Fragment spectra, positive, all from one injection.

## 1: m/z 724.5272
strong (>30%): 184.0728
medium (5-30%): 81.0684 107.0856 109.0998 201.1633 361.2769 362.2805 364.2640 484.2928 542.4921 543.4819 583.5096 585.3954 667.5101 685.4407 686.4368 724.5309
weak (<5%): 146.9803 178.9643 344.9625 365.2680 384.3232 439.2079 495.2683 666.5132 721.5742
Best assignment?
Best ion formula, uncertain: C41H75NO7P+. Estimated probability 0.82. Elutes at 835 s.
Fragment ions: m/z 724.5309 C41H75NO7P+ precursor; m/z 583.5096 C39H67O3+; m/z 542.4921 C36H64NO2+; m/z 365.2680 C22H37O4+; m/z 364.2640 C25H34NO+; m/z 361.2769 C26H35N+•; m/z 201.1633 C15H21+; m/z 184.0728 C5H15NO4P+; m/z 107.0856 C8H11+

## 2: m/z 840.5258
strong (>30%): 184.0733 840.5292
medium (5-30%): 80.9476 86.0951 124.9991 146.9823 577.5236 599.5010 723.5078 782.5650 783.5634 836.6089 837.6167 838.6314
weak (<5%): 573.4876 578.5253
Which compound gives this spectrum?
Best ion formula, uncertain: C42H75N5O10P+. Estimated probability 0.56. Elutes at 836 s.
Fragment ions: m/z 840.5292 C42H75N5O10P+ precursor; m/z 723.5078 C40H72N2O7P+; m/z 577.5236 C31H69N4O5+; m/z 184.0733 C5H15NO4P+; m/z 124.9991 C2H6O4P+

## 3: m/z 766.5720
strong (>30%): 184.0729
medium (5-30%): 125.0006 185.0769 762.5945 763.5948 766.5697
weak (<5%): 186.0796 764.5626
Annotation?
Best ion formula, uncertain: C44H81NO7P+. This scan alone may not settle the call. Estimated probability 0.85. Elutes at 834 s.
Fragment ions: m/z 766.5697 C44H81NO7P+ precursor; m/z 184.0729 C5H15NO4P+; m/z 125.0006 C2H6O4P+

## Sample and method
Organism: Homo sapiens
Mass spectrometer: maXis 4G
Preparation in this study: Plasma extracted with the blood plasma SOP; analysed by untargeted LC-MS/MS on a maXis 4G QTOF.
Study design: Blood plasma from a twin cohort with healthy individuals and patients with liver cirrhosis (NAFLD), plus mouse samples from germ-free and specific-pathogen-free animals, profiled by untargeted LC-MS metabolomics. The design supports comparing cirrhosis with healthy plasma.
Material: blood plasma
Clinical group: liver cirrhosis
Title: Nobel twin study blood plasma
Keywords: blood, serum, twins, NAFLD, Cirrhosis
MassIVE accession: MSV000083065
